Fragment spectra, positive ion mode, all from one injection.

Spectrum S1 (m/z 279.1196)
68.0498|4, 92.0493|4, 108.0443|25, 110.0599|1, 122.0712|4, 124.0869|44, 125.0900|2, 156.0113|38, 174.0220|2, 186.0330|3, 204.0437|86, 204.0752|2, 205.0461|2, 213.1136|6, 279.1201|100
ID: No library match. Formula: undetermined. By mass alone: 124.0869 C6H10N3+. It comes off at 2.4 min.

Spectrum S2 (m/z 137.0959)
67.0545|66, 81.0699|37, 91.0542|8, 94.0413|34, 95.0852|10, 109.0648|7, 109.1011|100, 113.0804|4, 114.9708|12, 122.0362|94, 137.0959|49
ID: The ion is C9H13O+. A better scan would help confirm this. It comes off at 2.5 min.
Peak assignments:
  67.0545: C5H7+ loss of C4H6O
  81.0699: C6H9+ loss of C3H4O
  91.0542: C7H7+ loss of C2H6O
  94.0413: C6H6O+•
  95.0852: C7H11+ loss of C2H2O
  109.0648: C7H9O+ loss of C2H4
  109.1011: C8H13+ loss of CO
  137.0959: C9H13O+ (precursor)

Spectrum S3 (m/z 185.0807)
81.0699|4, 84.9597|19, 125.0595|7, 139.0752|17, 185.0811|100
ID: Ion C9H13O4+, likely [M+H]+ of C9H12O4; structure open. It comes off at 2.5 min.
Peak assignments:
  81.0699: C6H9+
  125.0595: C7H9O2+ loss of C2H4O2
  139.0752: C8H11O2+ loss of CH2O2
  185.0811: C9H13O4+ (precursor)

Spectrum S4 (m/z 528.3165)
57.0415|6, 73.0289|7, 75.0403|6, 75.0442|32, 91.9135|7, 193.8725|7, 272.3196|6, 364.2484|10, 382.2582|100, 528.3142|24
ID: Tentatively CC1OC(OC2CCC3(C)C(CCC4C3CCC3(C)C(C(O)C[N+](=O)[O-])CCC43O)C2)C(O)C(O)C1O or a related isomer (C27H45NO9, [M+H]+). It comes off at 2.8 min.
Peak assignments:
  73.0289: C3H5O2+
  75.0442: C3H7O2+
  364.2484: C21H34NO4+
  382.2582: C21H36NO5+
  528.3142: C27H46NO9+ (precursor)
Structure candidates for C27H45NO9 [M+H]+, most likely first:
  CC1OC(OC2CCC3(C)C(CCC4C3CCC3(C)C(C(O)C[N+](=O)[O-])CCC43O)C2)C(O)C(O)C1O: 0.59
  none of these: 0.41

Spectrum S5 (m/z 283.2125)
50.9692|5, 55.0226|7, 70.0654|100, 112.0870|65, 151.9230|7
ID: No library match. Tentative formulas, best first: C14H27N4O2+ (score 0.50, explains 70%). By mass alone: 112.0870 C5H10N3+, 70.0654 C4H8N+. It comes off at 3.0 min.

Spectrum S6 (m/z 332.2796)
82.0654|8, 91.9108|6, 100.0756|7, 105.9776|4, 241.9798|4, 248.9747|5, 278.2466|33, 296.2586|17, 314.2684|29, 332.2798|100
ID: Ion C18H38NO4+, likely [M+H]+ of C18H37NO4; structure open. It comes off at 3.1 min.
Peak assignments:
  82.0654: C5H8N+
  100.0756: C5H10NO+
  296.2586: C18H34NO2+ loss of 2 H2O
  314.2684: C18H36NO3+ loss of H2O
  332.2798: C18H38NO4+ (precursor)

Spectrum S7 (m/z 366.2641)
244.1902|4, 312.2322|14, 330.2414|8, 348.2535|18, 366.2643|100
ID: Ion C21H36NO4+, likely [M+H]+ of C21H35NO4; structure open. It comes off at 3.2 min.
Peak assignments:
  244.1902: C13H26NO3+
  312.2322: C21H30NO+ loss of 3 H2O
  348.2535: C21H34NO3+ loss of H2O
  366.2643: C21H36NO4+ (precursor)

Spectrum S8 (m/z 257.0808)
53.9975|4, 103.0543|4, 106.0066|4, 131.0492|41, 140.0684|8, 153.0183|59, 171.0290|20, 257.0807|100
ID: Ion C15H13O4+, likely [M+H]+ of C15H12O4; structure open. It comes off at 3.7 min.
Peak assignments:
  103.0543: C8H7+
  131.0492: C9H7O+
  153.0183: C7H5O4+
  257.0807: C15H13O4+ (precursor)
Structure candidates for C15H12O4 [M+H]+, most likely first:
  O=C1CC(=C2C=CCC=C2)Oc2cc(O)cc(O)c21 (in silico): 0.12
  O=C1C=C(O)CC(=O)C1=C(O)C=Cc1ccccc1 (in silico): 0.08
  none of these: 0.80

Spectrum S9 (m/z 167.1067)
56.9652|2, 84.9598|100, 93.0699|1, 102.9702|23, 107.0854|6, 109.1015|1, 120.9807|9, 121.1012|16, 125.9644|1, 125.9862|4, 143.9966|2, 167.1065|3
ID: Tentative composition C10H15O2+. Much of the strong signal is not assigned to this ion. It comes off at 4.1 min.

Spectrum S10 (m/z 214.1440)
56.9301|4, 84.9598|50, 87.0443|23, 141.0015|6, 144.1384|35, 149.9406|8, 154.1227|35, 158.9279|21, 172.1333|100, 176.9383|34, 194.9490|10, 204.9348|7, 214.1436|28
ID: Tentative composition C11H20NO3+. It comes off at 4.3 min.
Peak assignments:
  87.0443: C4H7O2+
  144.1384: C8H18NO+ loss of C3H2O2
  154.1227: C9H16NO+ loss of C2H4O2
  172.1333: C9H18NO2+ loss of C2H2O
  214.1436: C11H20NO3+ (precursor)

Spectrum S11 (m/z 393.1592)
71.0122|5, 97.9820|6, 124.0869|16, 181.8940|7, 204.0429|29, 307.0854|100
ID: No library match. Tentative formulas, best first: C18H25N4O4S+ (score 0.44, explains 90%). By mass alone: 124.0869 C6H10N3+. It comes off at 4.7 min.

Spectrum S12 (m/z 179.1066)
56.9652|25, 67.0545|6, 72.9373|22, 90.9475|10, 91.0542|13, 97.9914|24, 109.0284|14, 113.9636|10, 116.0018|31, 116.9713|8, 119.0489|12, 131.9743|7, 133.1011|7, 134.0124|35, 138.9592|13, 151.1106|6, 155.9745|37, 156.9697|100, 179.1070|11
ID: Tentative composition C11H15O2+. The call may need more than this one scan. Much of the strong signal is not assigned to this ion. It comes off at 5.6 min.

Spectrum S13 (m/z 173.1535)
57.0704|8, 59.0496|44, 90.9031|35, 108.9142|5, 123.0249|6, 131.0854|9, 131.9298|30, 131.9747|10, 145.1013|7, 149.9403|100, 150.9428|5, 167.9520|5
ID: Tentative composition C10H21O2+. The call may need more than this one scan. Much of the strong signal is not assigned to this ion. It comes off at 5.7 min.

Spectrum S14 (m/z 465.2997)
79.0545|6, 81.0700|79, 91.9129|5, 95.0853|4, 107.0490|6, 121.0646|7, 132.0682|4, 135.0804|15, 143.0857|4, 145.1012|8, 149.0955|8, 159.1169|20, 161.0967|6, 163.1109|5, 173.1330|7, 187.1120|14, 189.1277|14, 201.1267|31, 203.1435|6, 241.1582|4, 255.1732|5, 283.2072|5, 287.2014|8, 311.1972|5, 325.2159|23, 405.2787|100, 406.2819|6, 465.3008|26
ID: Tentative composition C30H41O4+. It comes off at 6.1 min.
Peak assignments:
  79.0545: C6H7+
  81.0700: C6H9+
  95.0853: C7H11+
  107.0490: C7H7O+
  121.0646: C8H9O+
  135.0804: C9H11O+
  143.0857: C11H11+
  145.1012: C11H13+
  149.0955: C10H13O+
  159.1169: C12H15+
  161.0967: C11H13O+
  163.1109: C11H15O+
  173.1330: C13H17+
  187.1120: C13H15O+
  189.1277: C13H17O+
  201.1267: C14H17O+
  203.1435: C14H19O+
  241.1582: C17H21O+
  287.2014: C19H27O2+
  325.2159: C22H29O2+
  405.2787: C28H37O2+ loss of C2H4O2
  465.3008: C30H41O4+ (precursor)

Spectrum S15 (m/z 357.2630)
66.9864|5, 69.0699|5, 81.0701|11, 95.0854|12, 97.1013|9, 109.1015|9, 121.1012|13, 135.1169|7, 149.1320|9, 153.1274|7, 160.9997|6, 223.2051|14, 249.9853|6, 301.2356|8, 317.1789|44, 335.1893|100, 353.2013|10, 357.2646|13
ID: Tentative composition C20H37O5+. Another ion of the same compound would help confirm this. Much of the strong signal is not assigned to this ion. It comes off at 6.3 min.

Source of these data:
Source: Mus musculus
MS platform: Q Exactive
Study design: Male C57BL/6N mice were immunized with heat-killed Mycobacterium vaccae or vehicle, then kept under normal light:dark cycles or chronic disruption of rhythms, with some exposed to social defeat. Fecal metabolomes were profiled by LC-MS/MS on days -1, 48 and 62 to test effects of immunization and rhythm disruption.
Strain: C57BL/6N
Method: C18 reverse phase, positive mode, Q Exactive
Material: feces
Treatment: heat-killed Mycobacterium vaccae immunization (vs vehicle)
Time: day -1
Social defeat: SHC
Latitude and longitude as deposited: 40.10 N, 107.25 W
Setting: chronic disruption of rhythms
Title: ONR Primary - Stool
